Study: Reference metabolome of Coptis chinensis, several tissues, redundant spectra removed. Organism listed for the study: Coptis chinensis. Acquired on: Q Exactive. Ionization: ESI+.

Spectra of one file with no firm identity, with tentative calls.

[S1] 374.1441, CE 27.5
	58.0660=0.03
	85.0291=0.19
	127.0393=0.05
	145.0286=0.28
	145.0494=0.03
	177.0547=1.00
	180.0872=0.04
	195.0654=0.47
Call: Tentatively COc1cc(C=CC(=O)O)ccc1OC1OC(CO)C(O)C(O)C1O or a related isomer (C16H20O9, [M+NH4]+). Class: Organooxygen compounds. Confidence 0.61.
Peak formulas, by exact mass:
- 85.0291 C4H5O2+
- 127.0393 C6H7O3+
- 145.0286 C9H5O2+
- 177.0547 C10H9O3+
- 195.0654 C10H11O4+
Candidates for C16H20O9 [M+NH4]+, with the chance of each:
- COc1cc(C=CC(=O)O)ccc1OC1OC(CO)C(O)C(O)C1O: 0.61
- Feruloyl Hexoside, COc1cc(C=CC(=O)OC2OC(CO)C(O)C(O)C2O)ccc1O: 0.12
- not listed: 0.27

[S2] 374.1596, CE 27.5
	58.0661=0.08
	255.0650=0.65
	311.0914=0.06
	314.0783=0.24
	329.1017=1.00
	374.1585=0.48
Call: Tentative composition C20H24NO6+. Confidence 0.83.
Peak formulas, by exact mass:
- 58.0661 C3H8N+
- 255.0650 C15H11O4+
- 311.0914 C18H15O5+ loss of C2H9NO
- 314.0783 C17H14O6+•
- 329.1017 C18H17O6+ loss of C2H7N
- 374.1585 C20H24NO6+ (precursor)

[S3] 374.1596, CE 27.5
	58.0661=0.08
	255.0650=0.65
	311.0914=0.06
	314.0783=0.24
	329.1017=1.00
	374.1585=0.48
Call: Tentative composition C20H24NO6+. Confidence 0.83.
Peak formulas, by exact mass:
- 58.0661 C3H8N+
- 255.0650 C15H11O4+
- 311.0914 C18H15O5+ loss of C2H9NO
- 314.0783 C17H14O6+•
- 329.1017 C18H17O6+ loss of C2H7N
- 374.1585 C20H24NO6+ (precursor)

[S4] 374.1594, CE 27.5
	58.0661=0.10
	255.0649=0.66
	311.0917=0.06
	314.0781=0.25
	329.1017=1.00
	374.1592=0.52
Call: Tentative composition C20H24NO6+. Confidence 0.83.
Peak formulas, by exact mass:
- 58.0661 C3H8N+
- 255.0649 C15H11O4+
- 311.0917 C18H15O5+ loss of C2H9NO
- 314.0781 C17H14O6+•
- 329.1017 C18H17O6+ loss of C2H7N
- 374.1592 C20H24NO6+ (precursor)

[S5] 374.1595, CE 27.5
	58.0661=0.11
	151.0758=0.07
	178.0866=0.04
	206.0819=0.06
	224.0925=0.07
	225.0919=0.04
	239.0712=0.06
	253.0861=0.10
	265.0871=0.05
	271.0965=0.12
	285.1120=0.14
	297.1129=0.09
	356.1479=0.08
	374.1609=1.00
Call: Likely formula C20H23NO6 ([M+H]+, ion C20H24NO6+). Confidence 0.86.
Peak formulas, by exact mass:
- 58.0661 C3H8N+
- 151.0758 C9H11O2+
- 178.0866 C10H12NO2+
- 206.0819 C11H12NO3+
- 224.0925 C11H14NO4+
- 225.0919 C15H13O2+
- 239.0712 C15H11O3+
- 253.0861 C16H13O3+
- 265.0871 C17H13O3+
- 271.0965 C16H15O4+
- 285.1120 C17H17O4+ loss of C3H7NO2
- 297.1129 C18H17O4+ loss of C2H7NO2
- 374.1609 C20H24NO6+ (precursor)

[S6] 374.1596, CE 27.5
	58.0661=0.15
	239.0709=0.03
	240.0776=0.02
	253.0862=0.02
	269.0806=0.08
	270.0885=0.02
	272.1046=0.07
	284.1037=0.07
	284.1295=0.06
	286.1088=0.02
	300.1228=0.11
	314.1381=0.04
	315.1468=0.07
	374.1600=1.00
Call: Likely formula C20H23NO6 ([M+H]+, ion C20H24NO6+). Confidence 0.72.
Peak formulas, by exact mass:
- 58.0661 C3H8N+
- 239.0709 C15H11O3+
- 240.0776 C15H12O3+•
- 253.0862 C16H13O3+
- 269.0806 C16H13O4+
- 270.0885 C16H14O4+•
- 272.1046 C16H16O4+•
- 284.1037 C17H16O4+•
- 284.1295 C17H18NO3+ loss of C3H6O3
- 286.1088 C16H16NO4+ loss of C4H8O2
- 300.1228 C17H18NO4+ loss of C3H6O2
- 314.1381 C18H20NO4+ loss of C2H4O2
- 315.1468 C18H21NO4+•
- 374.1600 C20H24NO6+ (precursor)
Candidates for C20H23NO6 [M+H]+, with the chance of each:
- aknadilactam, COC1=C(OC)C23CCc4ccc(OC)c(O)c4C2(CC1=O)CC(=O)N3C: 0.13
- COC(=O)CC1OC(=O)c2c1ccc1c(CCN(C)C)cc(OC)c(O)c21: 0.07
- COC(=O)CC1(CCN(C)C)OC(=O)c2c1ccc1ccc(OC)c(O)c21: 0.04
- not listed: 0.76

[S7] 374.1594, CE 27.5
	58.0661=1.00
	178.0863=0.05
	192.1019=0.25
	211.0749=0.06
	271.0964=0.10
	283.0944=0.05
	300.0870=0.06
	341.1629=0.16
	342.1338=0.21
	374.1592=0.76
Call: Tentative composition C20H24NO6+. Confidence 0.60.
Peak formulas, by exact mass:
- 58.0661 C3H8N+
- 178.0863 C10H12NO2+
- 192.1019 C11H14NO2+
- 211.0749 C14H11O2+
- 271.0964 C16H15O4+
- 300.0870 C16H14NO5+ loss of C4H10O
- 342.1338 C19H20NO5+ loss of CH4O
- 374.1592 C20H24NO6+ (precursor)
Candidates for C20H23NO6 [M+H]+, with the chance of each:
- COC(=O)CC1(CCN(C)C)OC(=O)c2c1ccc1ccc(OC)c(O)c21: 0.23
- not listed: 0.77

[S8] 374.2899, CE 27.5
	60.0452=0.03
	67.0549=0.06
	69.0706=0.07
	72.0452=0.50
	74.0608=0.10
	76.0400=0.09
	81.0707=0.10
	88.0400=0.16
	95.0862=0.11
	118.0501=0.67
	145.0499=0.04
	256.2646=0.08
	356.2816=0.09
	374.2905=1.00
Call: Likely formula C20H39NO5 ([M+H]+, ion C20H40NO5+). Confidence 0.87.
Peak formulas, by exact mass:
- 60.0452 C2H6NO+
- 67.0549 C5H7+
- 69.0706 C5H9+
- 72.0452 C3H6NO+
- 74.0608 C3H8NO+
- 76.0400 C2H6NO2+
- 81.0707 C6H9+
- 88.0400 C3H6NO2+
- 95.0862 C7H11+
- 118.0501 C4H8NO3+
- 145.0499 C6H9O4+
- 256.2646 C16H34NO+
- 374.2905 C20H40NO5+ (precursor)

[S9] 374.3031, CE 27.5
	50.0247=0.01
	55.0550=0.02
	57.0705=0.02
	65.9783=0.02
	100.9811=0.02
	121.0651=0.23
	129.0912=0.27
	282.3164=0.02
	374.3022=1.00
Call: Low-mass fragments fit 129.0912 C7H13O2+, 121.0651 C8H9O+, 57.0705 C4H9+. Formula: undetermined. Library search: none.

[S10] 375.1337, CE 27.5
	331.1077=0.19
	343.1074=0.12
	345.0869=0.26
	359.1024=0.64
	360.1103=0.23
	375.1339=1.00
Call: Likely formula C22H18N2O4 ([M+H]+, ion C22H19N2O4+). Confidence 0.73.
Peak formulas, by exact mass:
- 331.1077 C20H15N2O3+ loss of C2H4O
- 343.1074 C21H15N2O3+ loss of CH4O
- 345.0869 C20H13N2O4+ loss of C2H6
- 359.1024 C21H15N2O4+ loss of CH4
- 360.1103 C21H16N2O4+•
- 375.1339 C22H19N2O4+ (precursor)
Candidates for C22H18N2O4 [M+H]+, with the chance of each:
- COc1cccc2c(=O)c3c([nH]c12)Cc1c([nH]c2c(OC)cccc2c1=O)C3: 0.06
- COC(=O)c1cccc2c(=O)n3c(cc12)-c1[nH]c2cc(OC)ccc2c1CC3: 0.05
- not listed: 0.89

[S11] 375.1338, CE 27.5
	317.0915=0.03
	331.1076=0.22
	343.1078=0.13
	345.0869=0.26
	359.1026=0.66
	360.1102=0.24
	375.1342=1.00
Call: Likely formula C22H18N2O4 ([M+H]+, ion C22H19N2O4+). Confidence 0.73.
Peak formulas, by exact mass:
- 317.0915 C19H13N2O3+ loss of C3H6O
- 331.1076 C20H15N2O3+ loss of C2H4O
- 343.1078 C21H15N2O3+ loss of CH4O
- 345.0869 C20H13N2O4+ loss of C2H6
- 359.1026 C21H15N2O4+ loss of CH4
- 360.1102 C21H16N2O4+•
- 375.1342 C22H19N2O4+ (precursor)
Candidates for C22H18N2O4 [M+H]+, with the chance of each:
- COc1cccc2c(=O)c3c([nH]c12)Cc1c([nH]c2c(OC)cccc2c1=O)C3: 0.06
- COC(=O)c1cccc2c(=O)n3c(cc12)-c1[nH]c2cc(OC)ccc2c1CC3: 0.05
- not listed: 0.89

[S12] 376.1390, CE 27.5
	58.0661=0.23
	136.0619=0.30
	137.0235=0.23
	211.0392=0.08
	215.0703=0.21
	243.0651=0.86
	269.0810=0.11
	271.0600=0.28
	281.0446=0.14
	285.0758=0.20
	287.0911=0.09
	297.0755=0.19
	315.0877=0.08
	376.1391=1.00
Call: Tentative composition C19H22NO7+. Confidence 0.79.
Peak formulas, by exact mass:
- 58.0661 C3H8N+
- 137.0235 C7H5O3+
- 211.0392 C13H7O3+
- 215.0703 C13H11O3+
- 243.0651 C14H11O4+
- 269.0810 C16H13O4+
- 271.0600 C15H11O5+
- 281.0446 C16H9O5+ loss of C3H13NO2
- 285.0758 C16H13O5+ loss of C3H9NO2
- 287.0911 C16H15O5+ loss of C3H7NO2
- 297.0755 C17H13O5+ loss of C2H9NO2
- 315.0877 C17H15O6+ loss of C2H7NO
- 376.1391 C19H22NO7+ (precursor)

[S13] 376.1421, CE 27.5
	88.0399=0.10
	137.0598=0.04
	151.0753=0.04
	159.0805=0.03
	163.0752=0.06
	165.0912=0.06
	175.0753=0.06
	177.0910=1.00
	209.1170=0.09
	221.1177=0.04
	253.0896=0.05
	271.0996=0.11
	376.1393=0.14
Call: Candidate ion formulas, none certain: C16H26NO7S+ (91% of fragment height). Under C16H26NO7S+: fragment formulas: 271.0996 C13H19O4S+, 253.0896 C13H17O3S+, 209.1170 C12H17O3+, 177.0910 C11H13O2+, 175.0753 C11H11O2+, 165.0912 C10H13O2+, 163.0752 C10H11O2+, 151.0753 C9H11O2+, 137.0598 C8H9O2+, 88.0399 C3H6NO2+. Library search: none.

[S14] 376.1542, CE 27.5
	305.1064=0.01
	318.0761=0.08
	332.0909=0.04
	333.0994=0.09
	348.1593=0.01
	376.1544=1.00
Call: Ion formula C23H22NO4+; adduct and structure open. Confidence 0.99.
Peak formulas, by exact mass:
- 318.0761 C19H12NO4+ loss of C4H10
- 332.0909 C20H14NO4+ loss of C3H8
- 333.0994 C20H15NO4+•
- 348.1593 C22H22NO3+ loss of CO
- 376.1544 C23H22NO4+ (precursor)
Candidates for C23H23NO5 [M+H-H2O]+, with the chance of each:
- CCOC1c2c(ccc(OC)c2OC)-c2ccc3cc4c(cc3c2N1C)OCO4: 0.24
- COc1ccc2c(c1OC)C(CCO)N(C)c1c-2ccc2cc3c(cc12)OCO3: 0.07
- not listed: 0.69

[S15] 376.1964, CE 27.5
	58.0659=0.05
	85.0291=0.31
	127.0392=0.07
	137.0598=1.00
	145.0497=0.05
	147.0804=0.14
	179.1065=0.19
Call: Tentatively COc1cc(CCC(C)O)ccc1OC1OC(CO)C(O)C(O)C1O or a related isomer (C17H26O8, [M+NH4]+). Confidence 0.52.
Peak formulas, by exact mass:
- 85.0291 C4H5O2+
- 127.0392 C6H7O3+
- 137.0598 C8H9O2+
- 145.0497 C6H9O4+
- 147.0804 C10H11O+
- 179.1065 C11H15O2+
Candidates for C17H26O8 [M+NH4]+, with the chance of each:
- COc1cc(CCC(C)O)ccc1OC1OC(CO)C(O)C(O)C1O: 0.35
- not listed: 0.65

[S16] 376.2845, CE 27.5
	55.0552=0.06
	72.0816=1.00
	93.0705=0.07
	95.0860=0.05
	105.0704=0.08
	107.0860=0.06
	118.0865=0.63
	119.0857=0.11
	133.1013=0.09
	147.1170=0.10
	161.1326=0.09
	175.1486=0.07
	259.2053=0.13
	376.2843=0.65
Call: Likely formula C23H37NO3 ([M+H]+, ion C23H38NO3+). Class: Carboxylic acids and derivatives. Confidence 0.80.
Peak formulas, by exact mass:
- 55.0552 C4H7+
- 72.0816 C4H10N+
- 93.0705 C7H9+
- 95.0860 C7H11+
- 105.0704 C8H9+
- 107.0860 C8H11+
- 118.0865 C5H12NO2+
- 119.0857 C9H11+
- 133.1013 C10H13+
- 147.1170 C11H15+
- 161.1326 C12H17+
- 175.1486 C13H19+
- 259.2053 C18H27O+
- 376.2843 C23H38NO3+ (precursor)

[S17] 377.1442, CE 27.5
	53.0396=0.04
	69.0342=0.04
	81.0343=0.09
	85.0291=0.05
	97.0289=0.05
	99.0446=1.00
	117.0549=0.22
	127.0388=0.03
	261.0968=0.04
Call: Tentatively Tuliposide D, C=C(CCO)C(=O)OCC1OC(OC(=O)C(=C)CCO)C(O)C(O)C1O or a related isomer (C16H24O10, [M+H]+). Confidence 0.52.
Peak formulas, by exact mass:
- 81.0343 C5H5O+
- 85.0291 C4H5O2+
- 97.0289 C5H5O2+
- 99.0446 C5H7O2+
- 117.0549 C5H9O3+
- 261.0968 C11H17O7+
Candidates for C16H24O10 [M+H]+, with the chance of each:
- Tuliposide D, C=C(CCO)C(=O)OCC1OC(OC(=O)C(=C)CCO)C(O)C(O)C1O: 0.23
- not listed: 0.77

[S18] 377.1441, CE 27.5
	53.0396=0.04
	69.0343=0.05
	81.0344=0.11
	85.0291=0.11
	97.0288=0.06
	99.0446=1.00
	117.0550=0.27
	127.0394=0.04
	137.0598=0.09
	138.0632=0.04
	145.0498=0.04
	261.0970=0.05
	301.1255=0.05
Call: Tentatively Tuliposide D, C=C(CCO)C(=O)OCC1OC(OC(=O)C(=C)CCO)C(O)C(O)C1O or a related isomer (C16H24O10, [M+H]+). Confidence 0.52.
Peak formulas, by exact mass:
- 69.0343 C4H5O+
- 81.0344 C5H5O+
- 85.0291 C4H5O2+
- 97.0288 C5H5O2+
- 99.0446 C5H7O2+
- 117.0550 C5H9O3+
- 127.0394 C6H7O3+
- 137.0598 C8H9O2+
- 261.0970 C11H17O7+
Candidates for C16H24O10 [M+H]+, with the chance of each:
- Tuliposide D, C=C(CCO)C(=O)OCC1OC(OC(=O)C(=C)CCO)C(O)C(O)C1O: 0.23
- not listed: 0.77

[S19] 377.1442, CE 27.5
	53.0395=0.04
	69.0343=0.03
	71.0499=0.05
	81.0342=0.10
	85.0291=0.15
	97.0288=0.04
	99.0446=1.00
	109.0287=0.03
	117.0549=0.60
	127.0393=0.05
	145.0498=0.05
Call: Tentatively Tuliposide D, C=C(CCO)C(=O)OCC1OC(OC(=O)C(=C)CCO)C(O)C(O)C1O or a related isomer (C16H24O10, [M+H]+). Confidence 0.52.
Peak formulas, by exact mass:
- 53.0395 C4H5+
- 71.0499 C4H7O+
- 81.0342 C5H5O+
- 85.0291 C4H5O2+
- 97.0288 C5H5O2+
- 99.0446 C5H7O2+
- 117.0549 C5H9O3+
- 127.0393 C6H7O3+
- 145.0498 C6H9O4+
Candidates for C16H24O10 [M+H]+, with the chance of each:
- Tuliposide D, C=C(CCO)C(=O)OCC1OC(OC(=O)C(=C)CCO)C(O)C(O)C1O: 0.23
- not listed: 0.77

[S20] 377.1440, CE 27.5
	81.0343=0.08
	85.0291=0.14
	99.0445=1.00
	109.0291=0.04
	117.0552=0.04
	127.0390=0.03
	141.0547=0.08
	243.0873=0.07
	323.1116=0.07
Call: Tentatively Tuliposide D, C=C(CCO)C(=O)OCC1OC(OC(=O)C(=C)CCO)C(O)C(O)C1O or a related isomer (C16H24O10, [M+H]+). Confidence 0.52.
Peak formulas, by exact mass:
- 81.0343 C5H5O+
- 85.0291 C4H5O2+
- 99.0445 C5H7O2+
- 141.0547 C7H9O3+
- 243.0873 C11H15O6+
- 323.1116 C16H19O7+ loss of 3 H2O
Candidates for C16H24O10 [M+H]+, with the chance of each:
- Tuliposide D, C=C(CCO)C(=O)OCC1OC(OC(=O)C(=C)CCO)C(O)C(O)C1O: 0.23
- not listed: 0.77

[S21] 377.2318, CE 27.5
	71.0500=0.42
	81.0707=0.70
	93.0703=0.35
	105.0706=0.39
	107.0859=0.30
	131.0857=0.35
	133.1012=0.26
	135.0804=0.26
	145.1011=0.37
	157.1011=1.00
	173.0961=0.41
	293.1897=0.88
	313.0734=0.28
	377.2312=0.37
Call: Likely formula C22H32O5 ([M+H]+, ion C22H33O5+). Confidence 0.76.
Peak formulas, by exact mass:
- 71.0500 C4H7O+
- 81.0707 C6H9+
- 93.0703 C7H9+
- 105.0706 C8H9+
- 107.0859 C8H11+
- 131.0857 C10H11+
- 133.1012 C10H13+
- 135.0804 C9H11O+
- 145.1011 C11H13+
- 157.1011 C12H13+
- 173.0961 C12H13O+
- 293.1897 C21H25O+ loss of CH8O4
- 377.2312 C22H33O5+ (precursor)

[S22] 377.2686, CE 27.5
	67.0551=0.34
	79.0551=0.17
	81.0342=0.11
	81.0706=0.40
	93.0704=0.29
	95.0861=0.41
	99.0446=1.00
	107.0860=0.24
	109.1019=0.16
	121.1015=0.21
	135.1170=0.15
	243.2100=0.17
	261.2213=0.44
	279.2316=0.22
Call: Tentative composition C23H37O4+.
Peak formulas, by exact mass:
- 67.0551 C5H7+
- 79.0551 C6H7+
- 81.0342 C5H5O+
- 81.0706 C6H9+
- 93.0704 C7H9+
- 95.0861 C7H11+
- 99.0446 C5H7O2+
- 107.0860 C8H11+
- 109.1019 C8H13+
- 121.1015 C9H13+
- 135.1170 C10H15+
- 243.2100 C18H27+
- 261.2213 C18H29O+
- 279.2316 C18H31O2+ loss of C5H6O2

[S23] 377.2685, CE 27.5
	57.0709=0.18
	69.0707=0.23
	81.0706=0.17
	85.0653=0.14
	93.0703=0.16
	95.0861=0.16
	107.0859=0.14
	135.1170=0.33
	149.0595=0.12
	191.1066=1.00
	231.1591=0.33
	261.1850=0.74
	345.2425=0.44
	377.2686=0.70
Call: Likely formula C23H36O4 ([M+H]+, ion C23H37O4+). Confidence 0.86.
Peak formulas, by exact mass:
- 57.0709 C4H9+
- 69.0707 C5H9+
- 81.0706 C6H9+
- 85.0653 C5H9O+
- 93.0703 C7H9+
- 95.0861 C7H11+
- 107.0859 C8H11+
- 135.1170 C10H15+
- 149.0595 C9H9O2+
- 191.1066 C12H15O2+
- 231.1591 C12H23O4+
- 261.1850 C17H25O2+
- 345.2425 C22H33O3+ loss of CH4O
- 377.2686 C23H37O4+ (precursor)

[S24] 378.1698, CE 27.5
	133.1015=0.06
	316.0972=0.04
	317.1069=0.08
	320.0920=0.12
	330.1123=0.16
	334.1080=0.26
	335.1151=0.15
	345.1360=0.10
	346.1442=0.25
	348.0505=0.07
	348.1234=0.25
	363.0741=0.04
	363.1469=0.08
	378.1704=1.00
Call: Likely formula C23H23NO4 ([M+H]+, ion C23H24NO4+). Confidence 0.80.
Peak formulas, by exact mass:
- 133.1015 C10H13+
- 316.0972 C20H14NO3+ loss of C3H10O
- 320.0920 C19H14NO4+ loss of C4H10
- 330.1123 C21H16NO3+ loss of C2H8O
- 334.1080 C20H16NO4+ loss of C3H8
- 335.1151 C20H17NO4+•
- 345.1360 C22H19NO3+•
- 346.1442 C22H20NO3+ loss of CH4O
- 348.1234 C21H18NO4+ loss of C2H6
- 363.1469 C22H21NO4+•
- 378.1704 C23H24NO4+ (precursor)

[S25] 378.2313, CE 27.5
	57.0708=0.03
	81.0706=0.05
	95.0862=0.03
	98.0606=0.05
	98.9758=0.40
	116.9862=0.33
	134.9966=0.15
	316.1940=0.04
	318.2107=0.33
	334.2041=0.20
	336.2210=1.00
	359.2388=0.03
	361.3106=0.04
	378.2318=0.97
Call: Neutral losses: C2H2O to 336.2210, C2H4O2 to 318.2107. Formula: undetermined. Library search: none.

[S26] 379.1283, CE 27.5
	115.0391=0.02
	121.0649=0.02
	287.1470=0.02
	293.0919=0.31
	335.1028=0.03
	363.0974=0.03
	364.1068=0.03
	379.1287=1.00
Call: Tentative composition C21H19N2O5+. Confidence 0.78.
Peak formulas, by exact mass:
- 115.0391 C5H7O3+
- 121.0649 C8H9O+
- 293.0919 C17H13N2O3+ loss of C4H6O2
- 335.1028 C19H15N2O4+ loss of C2H4O
- 363.0974 C20H15N2O5+ loss of CH4
- 379.1287 C21H19N2O5+ (precursor)

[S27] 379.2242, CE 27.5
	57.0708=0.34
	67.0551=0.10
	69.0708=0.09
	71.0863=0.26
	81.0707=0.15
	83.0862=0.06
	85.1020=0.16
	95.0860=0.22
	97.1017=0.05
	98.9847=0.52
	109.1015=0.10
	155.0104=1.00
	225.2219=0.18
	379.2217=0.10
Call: Low-mass fragments fit 109.1015 C8H13+, 95.0860 C7H11+, 83.0862 C6H11+. Formula: undetermined. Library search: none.

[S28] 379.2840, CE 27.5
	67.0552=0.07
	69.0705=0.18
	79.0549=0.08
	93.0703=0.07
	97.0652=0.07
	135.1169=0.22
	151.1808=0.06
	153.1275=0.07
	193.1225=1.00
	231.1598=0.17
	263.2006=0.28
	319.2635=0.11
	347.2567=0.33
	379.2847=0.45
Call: Tentative composition C23H39O4+. Confidence 0.59.
Peak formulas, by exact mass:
- 67.0552 C5H7+
- 69.0705 C5H9+
- 79.0549 C6H7+
- 93.0703 C7H9+
- 97.0652 C6H9O+
- 135.1169 C10H15+
- 153.1275 C10H17O+
- 193.1225 C12H17O2+
- 231.1598 C12H23O4+
- 263.2006 C17H27O2+
- 319.2635 C21H35O2+ loss of C2H4O2
- 379.2847 C23H39O4+ (precursor)

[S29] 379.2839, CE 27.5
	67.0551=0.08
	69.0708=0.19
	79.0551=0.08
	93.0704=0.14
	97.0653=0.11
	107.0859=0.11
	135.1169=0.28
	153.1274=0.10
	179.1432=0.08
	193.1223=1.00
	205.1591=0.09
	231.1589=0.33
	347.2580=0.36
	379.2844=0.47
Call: Tentative composition C23H39O4+. Confidence 0.59.
Peak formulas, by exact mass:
- 67.0551 C5H7+
- 69.0708 C5H9+
- 79.0551 C6H7+
- 93.0704 C7H9+
- 97.0653 C6H9O+
- 107.0859 C8H11+
- 135.1169 C10H15+
- 153.1274 C10H17O+
- 179.1432 C12H19O+
- 193.1223 C12H17O2+
- 205.1591 C14H21O+
- 231.1589 C12H23O4+
- 347.2580 C22H35O3+ loss of CH4O
- 379.2844 C23H39O4+ (precursor)
